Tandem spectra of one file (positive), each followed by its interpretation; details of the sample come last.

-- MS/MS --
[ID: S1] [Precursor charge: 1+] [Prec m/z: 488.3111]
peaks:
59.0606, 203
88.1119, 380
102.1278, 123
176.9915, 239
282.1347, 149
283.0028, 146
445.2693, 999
Tentatively the lipid LPE O-18:1 (C23H48NO6P, [M+Na]+). (p = 0.54) The spectrum may be mixed. RT = 4.5 min Energy setting: 30.
Peaks: 88.1119 = C5H14N+; 102.1278 = C6H16N+; 176.9915 = C3H7NaO5P+; 445.2693 = C21H43NaO6P+ loss of C2H5N

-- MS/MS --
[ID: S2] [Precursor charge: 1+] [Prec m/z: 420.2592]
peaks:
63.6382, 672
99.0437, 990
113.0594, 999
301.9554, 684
Best ion formula, uncertain: C20H38NO8+. (p = 0.89). RT = 4.5 min Energy setting: 30.
Peaks: 99.0437 = C5H7O2+; 113.0594 = C6H9O2+

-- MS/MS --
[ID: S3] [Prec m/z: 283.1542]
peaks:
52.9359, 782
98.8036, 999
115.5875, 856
Best ion formula, uncertain: C15H23O5+. Another ion of the same compound would help confirm this. Much of the strong signal is not assigned to this ion. The spectrum may be mixed. RT = 4.5 min Energy setting: 30.

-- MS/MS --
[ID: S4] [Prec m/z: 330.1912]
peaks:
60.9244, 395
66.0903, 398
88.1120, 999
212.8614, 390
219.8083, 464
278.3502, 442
Best ion formula, uncertain: C16H28NO6+. Much of the strong signal is not assigned to this ion. The spectrum may be mixed. RT = 4.5 min Energy setting: 30.

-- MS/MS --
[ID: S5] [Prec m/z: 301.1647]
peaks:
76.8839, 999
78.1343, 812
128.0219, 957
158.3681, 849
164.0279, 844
Best ion formula, uncertain: C15H25O6+. Another ion of the same compound would help confirm this. Much of the strong signal is not assigned to this ion. RT = 4.5 min Energy setting: 30.

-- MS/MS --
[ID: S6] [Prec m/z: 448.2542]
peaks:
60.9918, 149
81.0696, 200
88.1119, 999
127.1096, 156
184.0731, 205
By mass alone: 88.1119 C5H14N+, 81.0696 C6H9+. The spectrum may be mixed. RT = 4.5 min Energy setting: 30.

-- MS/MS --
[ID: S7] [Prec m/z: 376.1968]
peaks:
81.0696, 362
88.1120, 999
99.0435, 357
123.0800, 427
Best ion formula, uncertain: C17H30NO8+. (p = 0.54) The spectrum may be mixed. RT = 4.5 min Energy setting: 30.
Peaks: 81.0696 = C6H9+; 88.1120 = C5H14N+; 99.0435 = C5H7O2+; 123.0800 = C8H11O+

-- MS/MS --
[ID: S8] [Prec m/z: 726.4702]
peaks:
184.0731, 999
Tentatively the lipid PS O-33:5 (C39H68NO9P, [M+H]+). This scan alone may not settle the call. (p = 0.66). RT = 4.5 min Energy setting: 30.
Peaks: 184.0731 = C5H15NO4P+

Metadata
Organism: Caenorhabditis elegans
Instrument: Thermo Orbitrap ID-X Tribrid
Material: whole worms (day 1 adults)
Time: day 1 adult
Medium: NGM plates with OP50, 51 mM NaCl
Genotype: osm-8(dr170) mutant
Method: positive mode lipidomics, C18
Sample metadata: sample source: C.Elegans tissue
Study: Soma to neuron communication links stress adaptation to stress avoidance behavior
